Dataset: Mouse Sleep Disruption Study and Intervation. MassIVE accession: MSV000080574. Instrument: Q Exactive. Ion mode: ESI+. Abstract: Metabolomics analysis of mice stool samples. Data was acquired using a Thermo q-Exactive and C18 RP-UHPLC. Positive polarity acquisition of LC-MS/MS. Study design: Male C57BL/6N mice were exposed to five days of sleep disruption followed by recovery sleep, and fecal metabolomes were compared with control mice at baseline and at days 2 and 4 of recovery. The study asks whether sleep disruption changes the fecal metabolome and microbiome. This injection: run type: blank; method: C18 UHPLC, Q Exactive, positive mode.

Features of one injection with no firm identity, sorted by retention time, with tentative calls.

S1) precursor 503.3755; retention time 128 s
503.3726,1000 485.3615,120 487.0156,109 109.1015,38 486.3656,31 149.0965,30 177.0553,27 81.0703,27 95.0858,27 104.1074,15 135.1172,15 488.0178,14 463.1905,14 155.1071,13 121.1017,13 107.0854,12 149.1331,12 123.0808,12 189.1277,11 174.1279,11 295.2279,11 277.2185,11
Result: Low-mass fragments fit 174.1279 C12H16N+, 149.1331 C11H17+, 135.1172 C10H15+, 121.1017 C9H13+, 109.1015 C8H13+, 107.0854 C8H11+, 104.1074 C5H14NO+, 95.0858 C7H11+, 81.0703 C6H9+.

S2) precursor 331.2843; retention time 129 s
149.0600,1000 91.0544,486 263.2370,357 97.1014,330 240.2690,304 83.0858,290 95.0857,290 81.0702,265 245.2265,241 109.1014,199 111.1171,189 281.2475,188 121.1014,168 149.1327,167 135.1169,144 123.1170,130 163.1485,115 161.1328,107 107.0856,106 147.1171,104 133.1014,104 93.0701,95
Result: Likely formula C19H38O4 ([M+H]+, ion C19H39O4+). Class: Fatty Acyls.
Peak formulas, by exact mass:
  m/z 281.2475 C18H33O2+ loss of CH6O2
  m/z 263.2370 C18H31O+ loss of CH8O3
  m/z 245.2265 C18H29+ loss of CH10O4
  m/z 163.1485 C12H19+
  m/z 161.1328 C12H17+
  m/z 149.1327 C11H17+
  m/z 147.1171 C11H15+
  m/z 135.1169 C10H15+
  m/z 133.1014 C10H13+
  m/z 123.1170 C9H15+
  m/z 121.1014 C9H13+
  m/z 111.1171 C8H15+
  m/z 109.1014 C8H13+
  m/z 107.0856 C8H11+
  m/z 97.1014 C7H13+
  m/z 95.0857 C7H11+
  m/z 93.0701 C7H9+
  m/z 91.0544 C7H7+
  m/z 83.0858 C6H11+
  m/z 81.0702 C6H9+
Possible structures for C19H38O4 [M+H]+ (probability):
  methyl 9,18-dihydroxyoctadecanoate, COC(=O)CCCCCCCC(O)CCCCCCCCCO 14%
  methyl 10,18-dihydroxyoctadecanoate, COC(=O)CCCCCCCCC(O)CCCCCCCCO 13%
  methyl 9,10-dihydroxyoctadecanoate, CCCCCCCCC(O)C(O)CCCCCCCC(=O)OC 4%
  something else 69%

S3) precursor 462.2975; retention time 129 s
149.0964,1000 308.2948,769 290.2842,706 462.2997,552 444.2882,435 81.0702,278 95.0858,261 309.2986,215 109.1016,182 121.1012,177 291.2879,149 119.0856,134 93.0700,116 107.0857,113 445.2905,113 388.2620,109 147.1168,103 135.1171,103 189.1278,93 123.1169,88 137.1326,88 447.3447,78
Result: Neutral losses: H2O to 444.2882. Ranked ion formulas (unconfirmed): C23H45NO6P+ (87% of fragment height); C30H40NO3+ (87% of fragment height); C25H40N3O5+ (87% of fragment height). If right, neutral C23H44NO6P, [M+H]+. Under C23H45NO6P+: peaks explained: 444.2882 C23H43NO5P+, 388.2620 C20H39NO4P+, 308.2948 C20H38NO+, 290.2842 C20H36N+, 189.1278 C13H17O+, 149.0964 C10H13O+, 147.1168 C11H15+, 137.1326 C10H17+, 135.1171 C10H15+, 123.1169 C9H15+, 121.1012 C9H13+, 119.0856 C9H11+, 109.1016 C8H13+, 107.0857 C8H11+, 95.0858 C7H11+, 93.0700 C7H9+, 81.0702 C6H9+. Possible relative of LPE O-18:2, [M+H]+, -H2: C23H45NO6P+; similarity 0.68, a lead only.

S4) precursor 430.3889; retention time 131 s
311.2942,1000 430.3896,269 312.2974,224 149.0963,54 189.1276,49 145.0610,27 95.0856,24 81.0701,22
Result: Tentatively bis(2-hydroxyethyl)-methyl-(2-octadecanoyloxyethyl)azanium, CCCCCCCCCCCCCCCCCC(=O)OCC[N+](C)(CCO)CCO or a related isomer (C25H52NO4, [M]+).
Peak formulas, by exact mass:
  m/z 430.3896 C25H52NO4+ precursor
  m/z 311.2942 C20H39O2+
  m/z 189.1276 C13H17O+
  m/z 149.0963 C10H13O+
Possible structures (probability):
  bis(2-hydroxyethyl)-methyl-(2-octadecanoyloxyethyl)azanium, CCCCCCCCCCCCCCCCCC(=O)OCC[N+](C)(CCO)CCO as [M]+ 60%
  2-(2-prop-2-enoxyethoxy)ethyl octadecanoate, C=CCOCCOCCOC(=O)CCCCCCCCCCCCCCCCC as [M+NH4]+ 4%
  2-[2-[2-(methylamino)ethoxy]ethoxy]ethyl octadecanoate, CCCCCCCCCCCCCCCCCC(=O)OCCOCCOCCNC as [M+H]+ 3%
  something else 33%

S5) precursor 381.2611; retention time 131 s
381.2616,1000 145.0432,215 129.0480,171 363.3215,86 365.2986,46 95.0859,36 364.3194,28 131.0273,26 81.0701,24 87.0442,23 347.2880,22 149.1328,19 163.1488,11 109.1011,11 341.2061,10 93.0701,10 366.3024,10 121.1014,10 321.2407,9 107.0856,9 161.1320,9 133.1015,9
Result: Low-mass fragments fit 163.1488 C12H19+, 149.1328 C11H17+, 109.1011 C8H13+, 95.0859 C7H11+, 87.0442 C4H7O2+, 81.0701 C6H9+.

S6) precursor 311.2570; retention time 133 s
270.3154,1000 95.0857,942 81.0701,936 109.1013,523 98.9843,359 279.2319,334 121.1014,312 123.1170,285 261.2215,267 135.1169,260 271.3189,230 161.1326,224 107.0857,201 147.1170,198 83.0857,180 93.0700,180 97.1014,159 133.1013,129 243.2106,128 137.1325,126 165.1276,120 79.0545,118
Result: The ion is C19H35O3+.
Peak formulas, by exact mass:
  m/z 279.2319 C18H31O2+ loss of CH4O
  m/z 261.2215 C18H29O+ loss of CH6O2
  m/z 243.2106 C18H27+ loss of CH8O3
  m/z 165.1276 C11H17O+
  m/z 161.1326 C12H17+
  m/z 147.1170 C11H15+
  m/z 137.1325 C10H17+
  m/z 135.1169 C10H15+
  m/z 133.1013 C10H13+
  m/z 123.1170 C9H15+
  m/z 121.1014 C9H13+
  m/z 109.1013 C8H13+
  m/z 107.0857 C8H11+
  m/z 97.1014 C7H13+
  m/z 95.0857 C7H11+
  m/z 93.0700 C7H9+
  m/z 83.0857 C6H11+
  m/z 81.0701 C6H9+
  m/z 79.0545 C6H7+

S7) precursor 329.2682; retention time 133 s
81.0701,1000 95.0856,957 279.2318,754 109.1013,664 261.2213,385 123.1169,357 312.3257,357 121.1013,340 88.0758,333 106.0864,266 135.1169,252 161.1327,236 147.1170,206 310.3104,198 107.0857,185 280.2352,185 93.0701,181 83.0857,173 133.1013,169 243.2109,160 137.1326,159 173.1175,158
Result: A weak lead: FA 18:1;O2 methyl ester, C19H36O4, [M+H]+.
Peak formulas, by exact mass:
  m/z 279.2318 C18H31O2+ loss of CH6O2
  m/z 261.2213 C18H29O+ loss of CH8O3
  m/z 243.2109 C18H27+ loss of CH10O4
  m/z 173.1175 C9H17O3+
  m/z 161.1327 C12H17+
  m/z 147.1170 C11H15+
  m/z 137.1326 C10H17+
  m/z 135.1169 C10H15+
  m/z 133.1013 C10H13+
  m/z 123.1169 C9H15+
  m/z 121.1013 C9H13+
  m/z 109.1013 C8H13+
  m/z 107.0857 C8H11+
  m/z 95.0856 C7H11+
  m/z 93.0701 C7H9+
  m/z 83.0857 C6H11+
  m/z 81.0701 C6H9+

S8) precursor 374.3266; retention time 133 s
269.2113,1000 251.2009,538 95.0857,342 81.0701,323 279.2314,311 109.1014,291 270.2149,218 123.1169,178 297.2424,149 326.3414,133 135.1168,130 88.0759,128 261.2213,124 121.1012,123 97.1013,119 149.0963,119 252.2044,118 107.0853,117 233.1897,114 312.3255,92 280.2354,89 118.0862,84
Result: Low-mass fragments fit 135.1168 C10H15+, 123.1169 C9H15+, 121.1012 C9H13+, 118.0862 C5H12NO2+, 109.1014 C8H13+, 107.0853 C8H11+, 97.1013 C7H13+, 95.0857 C7H11+, 88.0759 C4H10NO+, 81.0701 C6H9+. Ranked ion formulas (unconfirmed): C21H44NO4+ (68% of fragment height).

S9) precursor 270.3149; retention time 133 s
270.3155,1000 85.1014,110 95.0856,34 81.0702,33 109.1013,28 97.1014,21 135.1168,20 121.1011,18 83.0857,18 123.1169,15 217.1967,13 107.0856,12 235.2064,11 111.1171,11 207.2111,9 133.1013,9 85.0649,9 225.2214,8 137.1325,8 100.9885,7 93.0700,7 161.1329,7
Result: The ion is C18H40N+. A better scan would help confirm this.

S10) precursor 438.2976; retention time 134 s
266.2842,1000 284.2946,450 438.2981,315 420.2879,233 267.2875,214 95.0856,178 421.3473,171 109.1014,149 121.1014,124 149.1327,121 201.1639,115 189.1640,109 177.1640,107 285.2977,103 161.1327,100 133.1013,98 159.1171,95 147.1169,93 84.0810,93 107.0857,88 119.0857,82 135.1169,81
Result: Likely the lipid LPE O-16:1 (C21H44NO6P, [M+H]+).
Peak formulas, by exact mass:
  m/z 438.2981 C21H45NO6P+ precursor
  m/z 420.2879 C21H43NO5P+ loss of H2O
  m/z 284.2946 C18H38NO+
  m/z 266.2842 C18H36N+
  m/z 201.1639 C15H21+
  m/z 189.1640 C14H21+
  m/z 177.1640 C13H21+
  m/z 161.1327 C12H17+
  m/z 159.1171 C12H15+
  m/z 149.1327 C11H17+
  m/z 147.1169 C11H15+
  m/z 135.1169 C10H15+
  m/z 133.1013 C10H13+
  m/z 121.1014 C9H13+
  m/z 119.0857 C9H11+
  m/z 109.1014 C8H13+
  m/z 107.0857 C8H11+
  m/z 95.0856 C7H11+
  m/z 84.0810 C5H10N+

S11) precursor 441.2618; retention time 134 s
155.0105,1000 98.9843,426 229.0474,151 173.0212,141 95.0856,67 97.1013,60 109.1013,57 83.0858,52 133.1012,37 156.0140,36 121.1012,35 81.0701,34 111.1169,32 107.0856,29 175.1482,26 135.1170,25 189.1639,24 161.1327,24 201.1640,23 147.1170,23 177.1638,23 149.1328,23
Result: A weak lead: LPG O-14:1, C20H41O8P, [M+H]+.
Peak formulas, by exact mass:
  m/z 229.0474 C6H14O7P+
  m/z 173.0212 C3H10O6P+
  m/z 155.0105 C3H8O5P+
  m/z 109.1013 C8H13+
  m/z 98.9843 H4O4P+
  m/z 97.1013 C7H13+
  m/z 95.0856 C7H11+
  m/z 83.0858 C6H11+

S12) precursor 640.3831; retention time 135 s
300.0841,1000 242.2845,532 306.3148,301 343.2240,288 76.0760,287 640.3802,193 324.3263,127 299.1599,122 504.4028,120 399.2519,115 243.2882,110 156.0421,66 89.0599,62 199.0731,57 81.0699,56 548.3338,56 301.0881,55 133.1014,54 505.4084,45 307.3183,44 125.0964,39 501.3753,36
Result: Low-mass fragments fit 133.1014 C10H13+, 89.0599 C4H9O2+, 81.0699 C6H9+, 76.0760 C3H10NO+.

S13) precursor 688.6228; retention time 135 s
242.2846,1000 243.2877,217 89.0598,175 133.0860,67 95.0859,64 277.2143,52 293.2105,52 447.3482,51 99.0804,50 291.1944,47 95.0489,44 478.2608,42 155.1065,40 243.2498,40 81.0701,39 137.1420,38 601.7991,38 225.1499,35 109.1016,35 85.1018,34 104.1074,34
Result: Low-mass fragments fit 95.0859 C7H11+, 89.0598 C4H9O2+. Commonly read as 89.0598 (polyethylene glycol unit), though other structures fit. Ranked ion formulas (unconfirmed): C44H82NO4+ (73% of fragment height).

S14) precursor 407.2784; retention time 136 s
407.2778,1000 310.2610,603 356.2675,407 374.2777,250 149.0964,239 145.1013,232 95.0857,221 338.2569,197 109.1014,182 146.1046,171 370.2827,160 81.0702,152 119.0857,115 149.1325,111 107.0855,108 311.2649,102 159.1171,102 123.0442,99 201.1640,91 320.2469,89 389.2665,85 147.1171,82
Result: Best ion formula, uncertain: C24H39O5+.
Peak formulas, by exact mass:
  m/z 407.2778 C24H39O5+ precursor
  m/z 389.2665 C24H37O4+ loss of H2O
  m/z 201.1640 C15H21+
  m/z 159.1171 C12H15+
  m/z 149.1325 C11H17+
  m/z 149.0964 C10H13O+
  m/z 147.1171 C11H15+
  m/z 145.1013 C11H13+
  m/z 123.0442 C7H7O2+
  m/z 119.0857 C9H11+
  m/z 109.1014 C8H13+
  m/z 107.0855 C8H11+
  m/z 95.0857 C7H11+
  m/z 81.0702 C6H9+

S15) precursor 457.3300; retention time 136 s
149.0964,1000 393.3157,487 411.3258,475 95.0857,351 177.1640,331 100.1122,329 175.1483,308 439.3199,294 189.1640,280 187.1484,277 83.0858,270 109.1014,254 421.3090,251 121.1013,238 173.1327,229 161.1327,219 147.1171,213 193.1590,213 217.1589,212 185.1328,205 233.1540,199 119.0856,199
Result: Likely formula C29H44O4 ([M+H]+, ion C29H45O4+).
Peak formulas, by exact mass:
  m/z 439.3199 C29H43O3+ loss of H2O
  m/z 421.3090 C29H41O2+ loss of 2 H2O
  m/z 411.3258 C28H43O2+ loss of CH2O2
  m/z 393.3157 C28H41O+ loss of CH2O2 + H2O
  m/z 233.1540 C15H21O2+
  m/z 217.1589 C15H21O+
  m/z 193.1590 C13H21O+
  m/z 189.1640 C14H21+
  m/z 187.1484 C14H19+
  m/z 185.1328 C14H17+
  m/z 177.1640 C13H21+
  m/z 175.1483 C13H19+
  m/z 173.1327 C13H17+
  m/z 161.1327 C12H17+
  m/z 149.0964 C10H13O+
  m/z 147.1171 C11H15+
  m/z 121.1013 C9H13+
  m/z 119.0856 C9H11+
  m/z 109.1014 C8H13+
  m/z 95.0857 C7H11+
  m/z 83.0858 C6H11+

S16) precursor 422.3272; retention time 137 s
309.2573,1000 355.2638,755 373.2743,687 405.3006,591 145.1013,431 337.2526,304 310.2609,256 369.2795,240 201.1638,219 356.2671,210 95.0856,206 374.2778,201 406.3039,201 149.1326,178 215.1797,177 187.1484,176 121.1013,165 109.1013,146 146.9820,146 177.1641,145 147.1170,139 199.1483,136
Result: Likely methyl (3alpha)-3-hydroxy-12-oxocholan-24-oate, COC(=O)CCC(C)C1CCC2C3CCC4CC(O)CCC4(C)C3CC(=O)C12C or a close isomer (C25H40O4, [M+NH4]+). Class: Steroids and steroid derivatives.
Peak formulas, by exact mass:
  m/z 405.3006 C25H41O4+ loss of NH3
  m/z 373.2743 C24H37O3+ loss of CH7NO
  m/z 369.2795 C25H37O2+ loss of 2 H2O + NH3
  m/z 355.2638 C24H35O2+ loss of CH9NO2
  m/z 337.2526 C24H33O+ loss of CH11NO3
  m/z 309.2573 C23H33+
  m/z 215.1797 C16H23+
  m/z 201.1638 C15H21+
  m/z 199.1483 C15H19+
  m/z 187.1484 C14H19+
  m/z 177.1641 C13H21+
  m/z 149.1326 C11H17+
  m/z 147.1170 C11H15+
  m/z 145.1013 C11H13+
  m/z 121.1013 C9H13+
  m/z 109.1013 C8H13+
  m/z 95.0856 C7H11+
Possible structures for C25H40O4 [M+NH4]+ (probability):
  methyl (3alpha)-3-hydroxy-12-oxocholan-24-oate, COC(=O)CCC(C)C1CCC2C3CCC4CC(O)CCC4(C)C3CC(=O)C12C 35%
  COC1CCC2(C)C(CCC3C2CC(=O)C2(C)C(C(C)CCC(=O)O)CCC32)C1 9%
  COC(=O)CCC(C)C1CCC2C3CCC4CCCCC4(C)C3C(O)C(=O)C12C 3%
  something else 53%

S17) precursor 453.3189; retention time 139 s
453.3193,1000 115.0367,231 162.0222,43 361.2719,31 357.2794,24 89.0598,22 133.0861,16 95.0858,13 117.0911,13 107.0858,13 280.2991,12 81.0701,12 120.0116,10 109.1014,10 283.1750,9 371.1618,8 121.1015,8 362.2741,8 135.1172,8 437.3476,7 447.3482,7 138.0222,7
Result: Best ion formula, uncertain: C24H46NaO6+.
Peak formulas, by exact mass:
  m/z 453.3193 C24H46NaO6+ precursor
  m/z 117.0911 C6H13O2+
  m/z 115.0367 C3H8NaO3+
  m/z 109.1014 C8H13+
  m/z 107.0858 C8H11+
  m/z 95.0858 C7H11+
  m/z 81.0701 C6H9+

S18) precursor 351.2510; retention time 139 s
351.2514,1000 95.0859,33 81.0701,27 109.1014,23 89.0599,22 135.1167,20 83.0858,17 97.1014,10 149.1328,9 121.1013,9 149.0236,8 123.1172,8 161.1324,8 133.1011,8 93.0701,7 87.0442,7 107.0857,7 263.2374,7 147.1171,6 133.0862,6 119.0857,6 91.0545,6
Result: Best ion formula, uncertain: C21H35O4+.
Peak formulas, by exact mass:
  m/z 351.2514 C21H35O4+ precursor
  m/z 263.2374 C18H31O+ loss of C3H4O3
  m/z 161.1324 C12H17+
  m/z 149.1328 C11H17+
  m/z 149.0236 C8H5O3+
  m/z 147.1171 C11H15+
  m/z 135.1167 C10H15+
  m/z 133.1011 C10H13+
  m/z 123.1172 C9H15+
  m/z 121.1013 C9H13+
  m/z 119.0857 C9H11+
  m/z 109.1014 C8H13+
  m/z 107.0857 C8H11+
  m/z 97.1014 C7H13+
  m/z 95.0859 C7H11+
  m/z 93.0701 C7H9+
  m/z 91.0545 C7H7+
  m/z 87.0442 C4H7O2+
  m/z 83.0858 C6H11+
  m/z 81.0701 C6H9+

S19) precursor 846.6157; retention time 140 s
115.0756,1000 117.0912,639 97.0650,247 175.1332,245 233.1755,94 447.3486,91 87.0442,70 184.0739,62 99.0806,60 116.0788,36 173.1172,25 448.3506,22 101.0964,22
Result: Best ion formula, uncertain: C42H88NO15+.
Peak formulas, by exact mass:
  m/z 447.3486 C28H47O4+
  m/z 233.1755 C12H25O4+
  m/z 175.1332 C9H19O3+
  m/z 117.0912 C6H13O2+
  m/z 115.0756 C6H11O2+
  m/z 99.0806 C6H11O+
  m/z 97.0650 C6H9O+
  m/z 87.0442 C4H7O2+
Possible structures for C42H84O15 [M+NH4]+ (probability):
  CC(O)COC(C)COC(C)COC(C)COC(C)COC(C)COC(C)COC(C)COC(C)COC(C)COC(C)COC(C)COC(C)COCC1CO1 (in silico) 15%
  something else 85%

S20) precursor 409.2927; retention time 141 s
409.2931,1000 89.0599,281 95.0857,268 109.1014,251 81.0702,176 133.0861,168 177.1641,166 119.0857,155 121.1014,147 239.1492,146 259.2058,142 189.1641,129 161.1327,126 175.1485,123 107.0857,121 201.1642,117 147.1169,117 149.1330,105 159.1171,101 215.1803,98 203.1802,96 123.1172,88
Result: Low-mass fragments fit 161.1327 C12H17+, 159.1171 C12H15+, 149.1330 C11H17+, 147.1169 C11H15+, 123.1172 C9H15+, 121.1014 C9H13+, 119.0857 C9H11+, 109.1014 C8H13+, 107.0857 C8H11+, 95.0857 C7H11+, 89.0599 C4H9O2+, 81.0702 C6H9+. Commonly read as 89.0599 (polyethylene glycol unit), though other structures fit. Ranked ion formulas (unconfirmed): C24H41O5+ (95% of fragment height).

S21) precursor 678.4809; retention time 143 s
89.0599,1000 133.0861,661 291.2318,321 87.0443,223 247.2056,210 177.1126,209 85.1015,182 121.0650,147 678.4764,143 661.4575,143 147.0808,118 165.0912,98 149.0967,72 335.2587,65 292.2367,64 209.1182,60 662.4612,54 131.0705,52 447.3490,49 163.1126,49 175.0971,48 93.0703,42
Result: Tentatively CCCCCCCCCc1ccc(OCCOCCOCCOCCOCCOCCOCCOCCOCCOCCO)cc1 or a related isomer (C35H64O11, [M+NH4]+). Class: Phenol ethers.
Peak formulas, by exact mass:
  m/z 678.4764 C35H68NO11+ precursor
  m/z 661.4575 C35H65O11+ loss of NH3
  m/z 335.2587 C21H35O3+
  m/z 291.2318 C19H31O2+
  m/z 247.2056 C17H27O+
  m/z 209.1182 C12H17O3+
  m/z 177.1126 C8H17O4+
  m/z 175.0971 C8H15O4+
  m/z 165.0912 C10H13O2+
  m/z 163.1126 C11H15O+
  m/z 149.0967 C10H13O+
  m/z 147.0808 C10H11O+
  m/z 133.0861 C6H13O3+
  m/z 131.0705 C6H11O3+
  m/z 121.0650 C8H9O+
  m/z 93.0703 C7H9+
  m/z 89.0599 C4H9O2+
  m/z 87.0443 C4H7O2+
  m/z 85.1015 C6H13+
Possible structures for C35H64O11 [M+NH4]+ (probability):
  CCCCCCCCCc1ccc(OCCOCCOCCOCCOCCOCCOCCOCCOCCOCCO)cc1 18%
  CCCCCCC(C)(C)c1ccc(OCCOCCOCCOCCOCCOCCOCCOCCOCCOCCO)cc1 14%
  CC(C)CC(C)CC(C)c1ccc(OCCOCCOCCOCCOCCOCCOCCOCCOCCOCCO)cc1 6%
  something else 62%

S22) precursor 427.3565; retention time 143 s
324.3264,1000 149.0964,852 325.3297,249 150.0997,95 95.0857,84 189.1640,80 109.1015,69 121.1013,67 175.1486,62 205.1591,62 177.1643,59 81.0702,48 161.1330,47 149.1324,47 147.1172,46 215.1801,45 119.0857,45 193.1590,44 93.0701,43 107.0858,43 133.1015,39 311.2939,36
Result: Best ion formula, uncertain: C29H47O2+. Much of the strong signal is not assigned to this ion.
